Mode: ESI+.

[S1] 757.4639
strong (>30%): 757.4657 [C42H65N2O10+ (precursor)] 697.4432 [C40H61N2O8+ (loss of C2H4O2)]
medium (5-30%): 679.4344 739.4576 161.0965 [C11H13O+]
weak (<5%): 661.4274 643.4069 [C37H57NO8+•] 95.0855 [C7H11+] 112.1124 [C7H14N+] 407.1909 [C18H31O10+]
ID: Likely formula C42H64N2O10 ([M+H]+, ion C42H65N2O10+). It comes off at 533 s.
Candidates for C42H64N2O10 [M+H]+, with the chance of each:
- 0.05 CNCCNCC1(O)C2OC(=O)C=C2C2C(CC3(O)C2(C)CCC2C3(O)CC3CC(C(C)C4CCCC4)CCC4C(O)CCC2(C=O)C34OC(C)=O)C1O (in silico)
- 0.03 CNCCNCC1(O)C2OC(=O)C=C2C2C(CC3(OC(C)=O)C2(C)CCC2C3(O)CC3CC(C(C)C4CCCC4)CCC4C(O)CCC2(C=O)C34O)C1O (in silico)
- 0.03 CNCCNCC1(O)C2OC(=O)C=C2C2C(CC3(O)C2(C)CCC2C3(O)CC3CC(C(C)C4CCCC4)CCC4C(OC(C)=O)CCC2(C=O)C34O)C1O (in silico)
- 0.89 other

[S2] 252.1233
strong (>30%): 252.1235 [C13H18NO4+ (precursor)] 224.0920 [C11H14NO4+ (loss of C2H4)] 196.0607 [C9H10NO4+ (loss of C4H8)]
weak (<5%): 220.1408
ID: Likely CCOC(=O)c1cc(C(=O)OCC)c(C)nc1C (C13H17NO4, [M+H]+). Likely class: Pyridines and derivatives. It comes off at 535 s.
Candidates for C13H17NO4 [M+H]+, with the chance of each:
- 0.71 CCOC(=O)c1cc(C(=O)OCC)c(C)nc1C
- 0.08 diethyl 2-ethylpyridine-3,5-dicarboxylate, CCOC(=O)c1cnc(CC)c(C(=O)OCC)c1
- 0.21 other

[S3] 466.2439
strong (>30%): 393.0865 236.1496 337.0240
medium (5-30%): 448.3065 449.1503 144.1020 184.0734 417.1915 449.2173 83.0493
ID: Best ion formula, uncertain: C24H36NO8+. It comes off at 536 s.

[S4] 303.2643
strong (>30%): 226.1804 [C13H24NO2+ (loss of C3H11NO)]
medium (5-30%): 258.2066 [C14H28NO3+ (loss of C2H7N)] 259.1907 180.1747 121.1012 [C9H13+ (loss of C7H22N2O3)] 221.1536 163.1482 [C12H19+ (loss of C4H16N2O3)] 285.1489 203.1431 208.1698 [C13H22NO+ (loss of C3H13NO2)]
ID: Best ion formula, uncertain: C16H35N2O3+. It comes off at 538 s.

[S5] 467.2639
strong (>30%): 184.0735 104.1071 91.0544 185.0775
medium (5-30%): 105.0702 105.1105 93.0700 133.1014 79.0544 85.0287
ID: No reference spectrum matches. No formula scored well. Fragments with one fitting formula: 133.1014 C10H13+, 105.0702 C8H9+, 104.1071 C5H14NO+, 93.0700 C7H9+, 91.0544 C7H7+, 85.0287 C4H5O2+, 79.0544 C6H7+. It comes off at 539 s.

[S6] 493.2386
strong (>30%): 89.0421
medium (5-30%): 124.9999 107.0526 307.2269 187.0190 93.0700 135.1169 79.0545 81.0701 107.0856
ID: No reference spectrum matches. No formula scored well. Fragments with one fitting formula: 135.1169 C10H15+, 107.0856 C8H11+, 93.0700 C7H9+, 81.0701 C6H9+, 79.0545 C6H7+. It comes off at 539 s.

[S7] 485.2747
strong (>30%): 313.2742 [C19H37O3+ (loss of C6H4O6)]
medium (5-30%): 133.1013 [C10H13+] 95.0857 [C7H11+] 121.1012 [C9H13+] 93.0701 [C7H9+] 81.0702 [C6H9+] 147.1171 [C11H15+] 91.0544 [C7H7+] 213.1639 [C16H21+] 105.0700 [C8H9+]
ID: Tentatively the lipid MGMG 16:4 (C25H40O9, [M+H]+). This scan alone may not settle the call. It comes off at 540 s.

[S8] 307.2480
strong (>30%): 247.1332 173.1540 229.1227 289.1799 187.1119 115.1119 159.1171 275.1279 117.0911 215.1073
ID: Likely formula C16H34O5 ([M+H]+, ion C16H35O5+). Much of the strong signal is not assigned to this ion. It comes off at 540 s.

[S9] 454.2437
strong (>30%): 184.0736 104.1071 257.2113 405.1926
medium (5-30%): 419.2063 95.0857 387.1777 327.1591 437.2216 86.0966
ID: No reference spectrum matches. Formula candidates: C23H36NO8+ 0.48. Mass differences fit H2O + NH3 to 419.2063. Fragments with one fitting formula: 104.1071 C5H14NO+, 95.0857 C7H11+, 86.0966 C5H12N+. It comes off at 542 s.

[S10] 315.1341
strong (>30%): 241.0975 [C14H13N2O2+ (loss of C3H6O2)] 283.1078 [C16H15N2O3+ (loss of CH4O)]
medium (5-30%): 173.1733 297.1851 143.1628
weak (<5%): 238.1311 315.1323 [C17H19N2O4+ (precursor)] 142.1593 174.1759 255.1137 [C15H15N2O2+ (loss of C2H4O2)]
ID: Likely formula C17H18N2O4 ([M+H]+, ion C17H19N2O4+). This scan alone may not settle the call. It comes off at 543 s.

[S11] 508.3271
strong (>30%): 104.1070 [C5H14NO+] 508.3271 [C28H46NO7+ (precursor)]
medium (5-30%): 132.1020 [C6H14NO2+] 178.1075 [C7H16NO4+]
weak (<5%): 86.0966 [C5H12N+]
ID: Likely CCC=CCC=CCC=CCC=CCC=CCC(=O)OCC(O)COC(OCC[N+](C)(C)C)C(=O)[O-] or a close isomer (C28H45NO7, [M+H]+). It comes off at 544 s.
Candidates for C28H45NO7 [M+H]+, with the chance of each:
- 0.71 CCC=CCC=CCC=CCC=CCC=CCC(=O)OCC(O)COC(OCC[N+](C)(C)C)C(=O)[O-]
- 0.29 other

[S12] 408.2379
strong (>30%): 391.2149 373.2015 [C22H29O5+ (loss of H2O + NH3)] 359.1862 [C21H27O5+ (loss of CH7NO)] 313.1801 [C20H25O3+ (loss of C2H9NO3)] 341.1754 [C21H25O4+ (loss of CH9NO2)] 251.0468 345.2068 [C21H29O4+ (loss of CH5NO2)] 331.1909 [C20H27O4+ (loss of C2H7NO2)] 331.1538 [C19H23O5+ (loss of C3H11NO)] 327.1962 [C21H27O3+ (loss of CH7NO3)]
ID: Ion formula C22H34NO6+; adduct and structure open. It comes off at 546 s.

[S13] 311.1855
strong (>30%): 209.1172 [C12H17O3+ (loss of C5H10O2)] 237.1121 [C13H17O4+ (loss of C4H10O)]
medium (5-30%): 255.1227 [C13H19O5+ (loss of C4H8)] 153.0546 [C8H9O3+ (loss of C9H18O2)] 293.1747 [C17H25O4+ (loss of H2O)] 311.1855 [C17H27O5+ (precursor)]
weak (<5%): 191.1066 [C12H15O2+ (loss of C5H12O3)] 181.0495 [C9H9O4+ (loss of C8H18O)] 111.0440 [C6H7O2+]
ID: Likely formula C17H26O5 ([M+H]+, ion C17H27O5+). It comes off at 548 s.

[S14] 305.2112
strong (>30%): 287.1644 245.1536 [C16H21O2+ (loss of C3H8O)] 305.2108 [C19H29O3+ (precursor)] 273.1486 157.1015 [C12H13+ (loss of C7H16O3)] 107.0856 [C8H11+ (loss of C11H18O3)] 171.1170 [C13H15+ (loss of C6H14O3)] 185.1330 [C14H17+ (loss of C5H12O3)] 259.1697 [C17H23O2+ (loss of C2H6O)] 105.0699 [C8H9+]
ID: Ion formula C19H29O3+; adduct and structure open. It comes off at 549 s.

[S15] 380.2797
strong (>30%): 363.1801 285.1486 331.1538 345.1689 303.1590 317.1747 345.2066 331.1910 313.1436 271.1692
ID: Ion formula C22H38NO4+; adduct and structure open. This scan alone may not settle the call. Much of the strong signal is not assigned to this ion. It comes off at 550 s.

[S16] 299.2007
strong (>30%): 299.2004 [C20H27O2+ (precursor)] 268.2637 187.1119 [C13H15O+ (loss of C7H12O)] 169.1013 [C13H13+ (loss of C7H14O2)] 281.1901 [C20H25O+ (loss of H2O)]
medium (5-30%): 157.1013 [C12H13+ (loss of C8H14O2)] 215.1434 [C15H19O+ (loss of C5H8O)] 185.1326 [C14H17+ (loss of C6H10O2)] 183.1169 [C14H15+ (loss of C6H12O2)] 119.0856 [C9H11+ (loss of C11H16O2)]
ID: Ion formula C20H27O2+; adduct and structure open. It comes off at 550 s.

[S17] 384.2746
strong (>30%): 99.0441 [C5H7O2+] 131.0703 [C6H11O3+] 101.0598 [C5H9O2+] 131.0856 [C10H11+] 93.0700 [C7H9+] 129.0548 [C6H9O3+] 187.1482 [C14H19+ (loss of C7H19NO5)] 117.0699 [C9H9+] 145.1014 [C11H13+] 81.0701 [C6H9+]
ID: Tentatively the lipid FA 20:4;O3 methyl ester (C21H34O5, [M+NH4]+). It comes off at 551 s.

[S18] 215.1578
strong (>30%): 95.0856 [C7H11+ (loss of C4H12N2S)] 123.0805 81.0701 [C6H9+ (loss of C5H14N2S)] 155.1068
medium (5-30%): 123.0442 116.0529 [C5H10NS+ (loss of C6H13N)] 105.0700 [C8H9+ (loss of C3H14N2S)] 215.1583 [C11H23N2S+ (precursor)]
ID: Likely formula C11H22N2S ([M+H]+, ion C11H23N2S+). It comes off at 552 s.

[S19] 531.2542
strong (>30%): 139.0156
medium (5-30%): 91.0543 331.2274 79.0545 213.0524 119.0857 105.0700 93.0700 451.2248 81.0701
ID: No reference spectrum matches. Formula candidates: C26H44O7PS+ 0.10. Fragments with one fitting formula: 119.0857 C9H11+, 105.0700 C8H9+, 93.0700 C7H9+, 91.0543 C7H7+, 81.0701 C6H9+, 79.0545 C6H7+. It comes off at 552 s.

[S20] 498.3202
strong (>30%): 184.0736 [C5H15NO4P+] 104.1071 [C5H14NO+]
medium (5-30%): 498.3199 [C23H49NO8P+ (precursor)] 86.0966 [C5H12N+] 89.0599 [C4H9O2+] 283.1758 133.0862 [C6H13O3+] 448.2833 [C22H43NO6P+ (loss of CH6O2)] 125.0000 [C2H6O4P+]
ID: Tentatively the lipid LPC 15:0;O (C23H48NO8P, [M+H]+). It comes off at 555 s.

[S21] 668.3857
strong (>30%): 235.2060 [C16H27O+] 217.1955 [C16H25+] 309.2429 [C19H33O3+] 95.0856 [C7H11+]
medium (5-30%): 81.0701 [C6H9+] 109.1013 [C8H13+] 135.1169 [C10H15+] 85.0286 [C4H5O2+] 121.1014 [C9H13+] 123.1171 [C9H15+]
ID: Best ion formula, uncertain: C31H58NO14+. It comes off at 556 s.

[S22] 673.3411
strong (>30%): 673.3433 [C31H54NaO14+ (precursor)]
medium (5-30%): 511.2895 119.0853 [C9H11+] 95.0493 [C6H7O+] 123.0801 [C8H11O+] 109.0650 [C7H9O+] 95.0856 [C7H11+] 175.0760 [C11H11O2+] 81.0700 [C6H9+] 149.0959 [C10H13O+]
ID: Best ion formula, uncertain: C31H54NaO14+. It comes off at 556 s.

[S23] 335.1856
strong (>30%): 335.1850 [C19H27O5+ (precursor)] 303.1596 [C18H23O4+ (loss of CH4O)] 257.1537 [C17H21O2+ (loss of C2H6O3)] 275.1644 [C17H23O3+ (loss of C2H4O2)] 317.1749 [C19H25O4+ (loss of H2O)] 107.0856 [C8H11+] 243.1385 [C16H19O2+ (loss of C3H8O3)] 119.0857 [C9H11+] 215.1068 [C14H15O2+ (loss of C5H12O3)] 93.0701 [C7H9+]
ID: Ion formula C19H27O5+; adduct and structure open. This scan alone may not settle the call. It comes off at 558 s.

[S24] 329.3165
strong (>30%): 268.2638 [C17H34NO+ (loss of C2H7NO)] 98.9843
medium (5-30%): 329.3163 [C19H41N2O2+ (precursor)]
weak (<5%): 174.9923
ID: Tentatively N,N-dimethyl-3-(tetradecanoylamino)propan-1-amine oxide, CCCCCCCCCCCCCC(=O)NCCC[N+](C)(C)[O-] or a related isomer (C19H40N2O2, [M+H]+). Likely class: Fatty Acyls. It comes off at 558 s.
Candidates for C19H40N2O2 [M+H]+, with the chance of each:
- 0.70 N,N-dimethyl-3-(tetradecanoylamino)propan-1-amine oxide, CCCCCCCCCCCCCC(=O)NCCC[N+](C)(C)[O-]
- 0.30 other

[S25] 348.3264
strong (>30%): 219.1747 [C15H23O+ (loss of C8H19N)]
medium (5-30%): 331.1910 313.1804 331.1541 130.1592 [C8H20N+] 285.1855 271.1697 201.0757 348.3262 [C23H42NO+ (precursor)] 257.1370
ID: Best ion formula, uncertain: C23H42NO+. Likely class: Benzene and substituted derivatives. It comes off at 560 s.

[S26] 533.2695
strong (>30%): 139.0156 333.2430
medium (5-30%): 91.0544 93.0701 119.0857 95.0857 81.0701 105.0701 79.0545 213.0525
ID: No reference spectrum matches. No formula scored well. Fragments with one fitting formula: 119.0857 C9H11+, 105.0701 C8H9+, 95.0857 C7H11+, 93.0701 C7H9+, 91.0544 C7H7+, 81.0701 C6H9+, 79.0545 C6H7+. It comes off at 561 s.

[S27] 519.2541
strong (>30%): 89.0421 [C4H9S+]
medium (5-30%): 125.0000 [C2H6O4P+] 107.0527 [C4H11OS+] 333.2430 [C21H33O3+ (loss of C4H11O4PS)] 187.0191 [C4H12O4PS+] 91.0544 [C7H7+] 119.0857 [C9H11+] 93.0700 [C7H9+] 105.0700 [C8H9+] 519.2573 [C25H44O7PS+ (precursor)]
ID: Best ion formula, uncertain: C25H44O7PS+. It comes off at 561 s.

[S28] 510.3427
strong (>30%): 104.1070 [C5H14NO+] 510.3428 [C28H48NO7+ (precursor)]
medium (5-30%): 132.1020 [C6H14NO2+]
ID: Likely LDGCC 18:4, CCC=CCC=CCC=CCC=CCCCCC(=O)OCC(O)COC(OCC[N+](C)(C)C)C(=O)[O-] or a close isomer (C28H47NO7, [M+H]+). Likely class: Fatty Acyls. It comes off at 562 s.
Candidates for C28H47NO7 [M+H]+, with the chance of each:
- 0.78 LDGCC 18:4, CCC=CCC=CCC=CCC=CCCCCC(=O)OCC(O)COC(OCC[N+](C)(C)C)C(=O)[O-]
- 0.22 other

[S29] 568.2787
strong (>30%): 233.1903 [C16H25O+] 215.1798 [C16H23+] 135.1169 [C10H15+] 149.1327 [C11H17+] 121.1013 [C9H13+]
medium (5-30%): 93.0700 [C7H9+] 81.0701 [C6H9+] 159.1172 [C12H15+] 107.0857 [C8H11+] 133.1013 [C10H13+]
ID: Tentatively the lipid SQMG 16:3 (C25H42O11S, [M+NH4]+). It comes off at 565 s.

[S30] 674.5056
strong (>30%): 117.0911 [C6H13O2+] 175.1331 [C9H19O3+]
medium (5-30%): 115.0755 [C6H11O2+] 233.1749 [C12H25O4+] 184.0736 104.1071 99.0806 [C6H11O+]
weak (<5%): 101.0963 [C6H13O+]
ID: Likely PPG (11), CC(O)COC(C)COC(C)COC(C)COC(C)COC(C)COC(C)COC(C)COC(C)COC(C)COC(C)CO or a close isomer (C33H68O12, [M+NH4]+). Likely class: Organooxygen compounds. It comes off at 566 s.
Candidates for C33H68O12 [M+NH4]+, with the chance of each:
- 0.43 PPG (11), CC(O)COC(C)COC(C)COC(C)COC(C)COC(C)COC(C)COC(C)COC(C)COC(C)COC(C)CO
- 0.57 other

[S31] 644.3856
strong (>30%): 285.2428 [C17H33O3+]
medium (5-30%): 303.2531 [C17H35O4+] 211.2059 [C14H27O+] 95.0857 [C7H11+] 85.0287 [C4H5O2+] 109.1013 [C8H13+] 102.0552 97.0284 [C5H5O2+] 145.0499 [C6H9O4+] 81.0701 [C6H9+]
ID: Best ion formula, uncertain: C29H58NO14+. It comes off at 566 s.

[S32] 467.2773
strong (>30%): 313.2740 [C19H37O3+ (loss of C3H7O5P)] 155.0105 [C3H8O5P+]
medium (5-30%): 95.0857 [C7H11+] 98.9843 [H4O4P+] 109.1014 [C8H13+] 81.0702 [C6H9+] 85.1013 [C6H13+] 449.2710 83.0858 [C6H11+] 123.1166 [C9H15+]
ID: Best ion formula, uncertain: C22H44O8P+. Likely class: Glycerophospholipids. It comes off at 567 s.

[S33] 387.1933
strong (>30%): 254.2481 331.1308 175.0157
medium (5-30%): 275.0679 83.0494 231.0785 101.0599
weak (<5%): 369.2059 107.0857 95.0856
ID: Likely formula C21H26N2O5 ([M+H]+, ion C21H27N2O5+). Much of the strong signal is not assigned to this ion. It comes off at 568 s.

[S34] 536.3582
strong (>30%): 104.1071 [C5H14NO+] 536.3588 [C30H50NO7+ (precursor)]
medium (5-30%): 132.1020 [C6H14NO2+] 178.1075 [C7H16NO4+]
weak (<5%): 86.0966 [C5H12N+]
ID: Likely LDGCC 20:5, CCC=CCC=CCC=CCC=CCC=CCCCC(=O)OCC(O)COC(OCC[N+](C)(C)C)C(=O)[O-] or a close isomer (C30H49NO7, [M+H]+). This scan alone may not settle the call. It comes off at 570 s.
Candidates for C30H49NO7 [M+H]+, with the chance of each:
- 0.23 LDGCC 20:5, CCC=CCC=CCC=CCC=CCC=CCCCC(=O)OCC(O)COC(OCC[N+](C)(C)C)C(=O)[O-]
- 0.77 other

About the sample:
Source given for the study: Ocean Environmental Samples
Instrument: Q Exactive
Method: Q Exactive
Study: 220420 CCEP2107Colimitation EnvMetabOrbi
